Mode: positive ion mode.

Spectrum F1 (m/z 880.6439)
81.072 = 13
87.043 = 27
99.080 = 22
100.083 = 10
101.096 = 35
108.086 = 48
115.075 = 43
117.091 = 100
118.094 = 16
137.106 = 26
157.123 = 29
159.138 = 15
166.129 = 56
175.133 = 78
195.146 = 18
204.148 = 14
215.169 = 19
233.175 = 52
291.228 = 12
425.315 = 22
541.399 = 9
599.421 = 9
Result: Fragments with one fitting formula: 157.123 C9H17O2+. No confident formula. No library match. It comes off at 558 s.

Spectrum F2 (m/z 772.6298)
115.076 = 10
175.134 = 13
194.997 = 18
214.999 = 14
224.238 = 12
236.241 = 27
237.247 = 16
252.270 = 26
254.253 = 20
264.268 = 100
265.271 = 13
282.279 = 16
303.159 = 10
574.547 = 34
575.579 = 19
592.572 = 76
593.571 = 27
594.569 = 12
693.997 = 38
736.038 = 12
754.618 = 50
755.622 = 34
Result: C44H86NO9+; most likely C44H85NO9 as [M+H]+. No structure assigned. It comes off at 594 s.
Peak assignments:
  754.618: C44H84NO8+ (loss of H2O)
  593.571: C42H73O+
  575.579: C39H75O2+
  574.547: C42H70+•
  303.159: C18H23O4+
  282.279: C18H36NO+
  264.268: C18H34N+
  252.270: C17H34N+
  224.238: C15H30N+
  175.134: C9H19O3+
  115.076: C6H11O2+

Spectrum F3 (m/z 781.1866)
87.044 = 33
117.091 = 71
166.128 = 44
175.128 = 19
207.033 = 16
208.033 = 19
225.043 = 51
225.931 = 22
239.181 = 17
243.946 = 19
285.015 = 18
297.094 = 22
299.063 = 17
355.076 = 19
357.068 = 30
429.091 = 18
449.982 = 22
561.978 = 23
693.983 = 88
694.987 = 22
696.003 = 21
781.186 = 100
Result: Fragments with one fitting formula: 87.044 C4H7O2+. No confident formula. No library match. It comes off at 541 s.

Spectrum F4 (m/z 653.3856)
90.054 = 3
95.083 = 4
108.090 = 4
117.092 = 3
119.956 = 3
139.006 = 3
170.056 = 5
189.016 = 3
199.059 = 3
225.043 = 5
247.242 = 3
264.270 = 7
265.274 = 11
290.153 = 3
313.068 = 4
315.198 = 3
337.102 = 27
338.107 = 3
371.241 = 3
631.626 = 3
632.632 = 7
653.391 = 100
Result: Fragments with one fitting formula: 170.056 C6H8N3O3+, 117.092 C6H13O2+, 90.054 C3H8NO2+. No confident formula. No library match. It comes off at 586 s.

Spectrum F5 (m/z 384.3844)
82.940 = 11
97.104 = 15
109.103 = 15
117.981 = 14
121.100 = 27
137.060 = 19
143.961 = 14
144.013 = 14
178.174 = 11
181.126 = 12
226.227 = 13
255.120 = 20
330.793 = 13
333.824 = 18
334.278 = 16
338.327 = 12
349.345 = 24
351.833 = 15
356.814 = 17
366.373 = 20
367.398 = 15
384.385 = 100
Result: Best ion formula, uncertain: C24H50NO2+. Some main peaks are unassigned, so the spectrum may be mixed. It comes off at 528 s.

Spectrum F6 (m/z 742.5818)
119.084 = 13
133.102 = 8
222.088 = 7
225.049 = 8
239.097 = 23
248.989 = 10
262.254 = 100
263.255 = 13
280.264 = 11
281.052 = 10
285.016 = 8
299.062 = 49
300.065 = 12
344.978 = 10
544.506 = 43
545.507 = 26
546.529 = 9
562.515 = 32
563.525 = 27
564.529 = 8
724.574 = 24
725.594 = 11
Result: Mass differences fit H2O to 724.574, C6H12O6 to 562.515. Fragments with one fitting formula: 133.102 C10H13+. No confident formula. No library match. It comes off at 537 s.

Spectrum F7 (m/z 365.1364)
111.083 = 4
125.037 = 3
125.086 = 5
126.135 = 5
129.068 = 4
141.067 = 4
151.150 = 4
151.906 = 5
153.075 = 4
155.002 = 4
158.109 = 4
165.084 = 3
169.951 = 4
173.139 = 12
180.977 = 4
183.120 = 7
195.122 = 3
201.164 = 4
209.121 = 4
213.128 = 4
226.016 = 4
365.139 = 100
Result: Best ion formula, uncertain: C20H22NaO5+. This scan alone may not settle the call. It comes off at 556 s.

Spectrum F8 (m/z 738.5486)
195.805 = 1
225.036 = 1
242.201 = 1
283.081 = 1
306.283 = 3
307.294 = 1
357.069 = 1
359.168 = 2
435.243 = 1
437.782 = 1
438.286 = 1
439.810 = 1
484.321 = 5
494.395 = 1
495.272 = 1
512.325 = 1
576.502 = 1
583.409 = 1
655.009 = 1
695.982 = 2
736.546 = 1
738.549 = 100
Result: Best ion formula, uncertain: C40H77NNaO9+. Another ion of the same compound would help confirm this. It comes off at 519 s.

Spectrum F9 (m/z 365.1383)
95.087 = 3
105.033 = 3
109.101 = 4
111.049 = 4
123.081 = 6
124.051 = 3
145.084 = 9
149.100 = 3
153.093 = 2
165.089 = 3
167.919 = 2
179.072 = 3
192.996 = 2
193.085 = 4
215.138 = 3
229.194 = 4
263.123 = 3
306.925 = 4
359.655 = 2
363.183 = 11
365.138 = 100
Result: Best ion formula, uncertain: C20H22NaO5+. This scan alone may not settle the call. It comes off at 589 s.

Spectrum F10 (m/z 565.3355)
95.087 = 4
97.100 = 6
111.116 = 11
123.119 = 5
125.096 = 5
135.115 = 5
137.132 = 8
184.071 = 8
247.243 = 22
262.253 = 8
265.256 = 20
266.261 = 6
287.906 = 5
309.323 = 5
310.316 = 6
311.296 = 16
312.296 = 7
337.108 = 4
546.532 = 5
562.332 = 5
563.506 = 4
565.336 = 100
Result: Fragments with one fitting formula: 137.132 C10H17+, 111.116 C8H15+, 95.087 C7H11+. No confident formula. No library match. It comes off at 600 s.

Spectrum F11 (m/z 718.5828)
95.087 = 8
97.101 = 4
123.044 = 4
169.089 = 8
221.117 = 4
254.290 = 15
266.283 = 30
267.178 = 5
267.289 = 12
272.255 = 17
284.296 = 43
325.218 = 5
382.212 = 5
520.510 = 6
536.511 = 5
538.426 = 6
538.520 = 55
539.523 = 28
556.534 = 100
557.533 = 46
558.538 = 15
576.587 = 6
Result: A weak lead: HexCer 34:0;O3, C40H79NO9, [M+H]+. It comes off at 531 s.
Peak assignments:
  557.533: C38H69O2+
  556.534: C34H70NO4+
  539.523: C38H67O+
  538.520: C34H68NO3+
  520.510: C34H66NO2+
  325.218: C22H29O2+
  284.296: C18H38NO+
  95.087: C7H11+

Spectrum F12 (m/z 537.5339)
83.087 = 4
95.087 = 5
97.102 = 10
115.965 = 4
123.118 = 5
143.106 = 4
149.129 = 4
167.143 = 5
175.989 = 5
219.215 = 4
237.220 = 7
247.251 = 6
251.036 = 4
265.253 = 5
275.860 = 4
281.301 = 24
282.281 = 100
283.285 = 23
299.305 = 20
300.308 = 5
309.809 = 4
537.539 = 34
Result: C34H69N2O2+; most likely C34H68N2O2 as [M+H]+. No structure assigned. This scan alone may not settle the call. It comes off at 508 s.
Ranked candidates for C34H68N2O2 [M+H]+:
  0.22 N-[2-(hexadecanoylamino)ethyl]hexadecanamide, CCCCCCCCCCCCCCCC(=O)NCCNC(=O)CCCCCCCCCCCCCCC
  0.04 2-hexyl-N-[2-(2-hexyldecanoylamino)ethyl]decanamide, CCCCCCCCC(CCCCCC)C(=O)NCCNC(=O)C(CCCCCC)CCCCCCCC
  0.74 not listed
Peak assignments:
  537.539: C34H69N2O2+ (precursor)
  282.281: C18H36NO+
  265.253: C18H33O+
  167.143: C11H19O+
  149.129: C6H17N2O2+
  123.118: C9H15+
  97.102: C7H13+
  83.087: C6H11+

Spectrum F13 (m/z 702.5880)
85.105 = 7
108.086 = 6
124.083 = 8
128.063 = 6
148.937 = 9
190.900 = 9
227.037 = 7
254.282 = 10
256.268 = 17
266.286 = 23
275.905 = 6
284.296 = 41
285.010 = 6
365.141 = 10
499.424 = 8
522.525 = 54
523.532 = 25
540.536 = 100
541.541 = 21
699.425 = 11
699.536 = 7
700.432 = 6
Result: Probably HexCer 34:0;O2, C40H79NO8, as [M+H]+. It comes off at 544 s.
Peak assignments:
  540.536: C34H70NO3+
  522.525: C34H68NO2+
  284.296: C18H38NO+
  266.286: C18H36N+

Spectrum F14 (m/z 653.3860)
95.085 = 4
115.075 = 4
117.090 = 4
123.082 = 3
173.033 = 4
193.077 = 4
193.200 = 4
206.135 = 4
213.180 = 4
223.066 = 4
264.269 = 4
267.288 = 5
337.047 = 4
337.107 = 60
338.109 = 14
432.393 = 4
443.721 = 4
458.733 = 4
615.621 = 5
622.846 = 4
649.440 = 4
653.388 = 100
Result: Fragments with one fitting formula: 123.082 C8H11O+, 95.085 C7H11+. No confident formula. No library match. It comes off at 536 s.

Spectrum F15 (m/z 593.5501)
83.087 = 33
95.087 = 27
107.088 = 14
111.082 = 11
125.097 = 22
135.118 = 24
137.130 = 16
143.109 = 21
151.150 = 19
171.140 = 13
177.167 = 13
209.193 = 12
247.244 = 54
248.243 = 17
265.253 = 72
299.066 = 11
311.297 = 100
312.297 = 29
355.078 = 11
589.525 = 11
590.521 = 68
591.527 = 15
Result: Best ion formula, uncertain: C38H73O4+. It comes off at 599 s.

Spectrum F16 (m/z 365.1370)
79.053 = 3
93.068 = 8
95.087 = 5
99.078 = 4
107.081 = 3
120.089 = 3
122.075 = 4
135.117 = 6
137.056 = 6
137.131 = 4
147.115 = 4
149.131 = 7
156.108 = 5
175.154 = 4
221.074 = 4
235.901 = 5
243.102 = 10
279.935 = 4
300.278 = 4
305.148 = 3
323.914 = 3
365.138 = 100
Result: Best ion formula, uncertain: C20H22NaO5+. It comes off at 531 s.

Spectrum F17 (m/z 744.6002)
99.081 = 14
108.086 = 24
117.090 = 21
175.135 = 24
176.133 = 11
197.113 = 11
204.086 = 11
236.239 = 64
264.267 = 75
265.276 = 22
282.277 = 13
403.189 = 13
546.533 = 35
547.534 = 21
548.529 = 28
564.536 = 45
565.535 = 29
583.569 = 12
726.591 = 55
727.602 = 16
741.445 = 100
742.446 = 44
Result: Composition C42H82NO9+; not identified further. It comes off at 557 s.

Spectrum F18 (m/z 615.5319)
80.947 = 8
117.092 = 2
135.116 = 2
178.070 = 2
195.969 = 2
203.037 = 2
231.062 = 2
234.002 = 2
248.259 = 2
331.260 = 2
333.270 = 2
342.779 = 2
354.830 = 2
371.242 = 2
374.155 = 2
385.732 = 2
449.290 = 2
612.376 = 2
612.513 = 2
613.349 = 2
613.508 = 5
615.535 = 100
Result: Best ion formula, uncertain: C38H72NaO4+. Another ion of the same compound would help confirm this. It comes off at 601 s.

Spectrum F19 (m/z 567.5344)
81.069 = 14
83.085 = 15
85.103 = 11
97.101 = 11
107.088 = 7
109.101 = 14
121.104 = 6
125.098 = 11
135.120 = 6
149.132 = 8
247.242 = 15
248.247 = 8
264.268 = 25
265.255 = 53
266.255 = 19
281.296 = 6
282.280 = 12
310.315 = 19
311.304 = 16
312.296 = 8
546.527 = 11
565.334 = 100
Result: Composition C36H71O4+; not identified further. This scan alone may not settle the call. Some main peaks are unassigned, so the spectrum may be mixed. It comes off at 597 s.

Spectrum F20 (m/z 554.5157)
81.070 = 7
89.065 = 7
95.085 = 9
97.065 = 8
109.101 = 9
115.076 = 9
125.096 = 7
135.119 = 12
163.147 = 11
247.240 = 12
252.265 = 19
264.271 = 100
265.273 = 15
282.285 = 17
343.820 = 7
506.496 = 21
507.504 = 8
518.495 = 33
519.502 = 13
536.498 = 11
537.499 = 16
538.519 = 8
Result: Probably Cer 34:1;O3, C34H67NO4, as [M+H]+. It comes off at 566 s.
Peak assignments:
  518.495: C34H64NO2+ (loss of 2 H2O)
  506.496: C33H64NO2+ (loss of CH4O2)
  264.271: C18H34N+
  125.096: C8H13O+
  115.076: C6H11O2+
  109.101: C8H13+
  97.065: C6H9O+
  95.085: C7H11+
  81.070: C6H9+

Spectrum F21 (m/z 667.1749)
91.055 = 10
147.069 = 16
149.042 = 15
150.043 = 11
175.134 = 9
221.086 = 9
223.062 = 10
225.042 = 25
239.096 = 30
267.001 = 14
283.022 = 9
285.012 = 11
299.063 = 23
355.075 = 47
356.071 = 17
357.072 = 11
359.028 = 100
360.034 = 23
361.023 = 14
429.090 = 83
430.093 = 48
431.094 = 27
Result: Likely siloxane background ion. It comes off at 510 s.

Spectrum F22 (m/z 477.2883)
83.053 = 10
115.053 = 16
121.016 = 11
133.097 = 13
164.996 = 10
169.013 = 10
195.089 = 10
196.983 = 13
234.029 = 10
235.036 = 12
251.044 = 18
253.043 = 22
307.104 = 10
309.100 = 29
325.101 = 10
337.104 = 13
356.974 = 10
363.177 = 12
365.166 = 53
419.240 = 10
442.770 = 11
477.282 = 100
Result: Fragments with one fitting formula: 133.097 C5H13N2O2+. No confident formula. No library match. It comes off at 526 s.

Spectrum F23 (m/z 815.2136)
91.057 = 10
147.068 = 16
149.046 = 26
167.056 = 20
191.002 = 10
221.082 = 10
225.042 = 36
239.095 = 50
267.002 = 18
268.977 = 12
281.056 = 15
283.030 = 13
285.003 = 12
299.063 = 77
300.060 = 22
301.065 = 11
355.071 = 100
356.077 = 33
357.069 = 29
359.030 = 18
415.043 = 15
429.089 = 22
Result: Likely siloxane background ion. It comes off at 569 s.

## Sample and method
Organism or sample type: Homo sapiens
Acquired on: maXis
Clinical group: rotavirus vaccine responder
Extract: ethanol extraction
Material: stool
Recent antibiotic use: Never
Data set: CMI - UVA Fecal Metabolomics 10.11.2018
Repository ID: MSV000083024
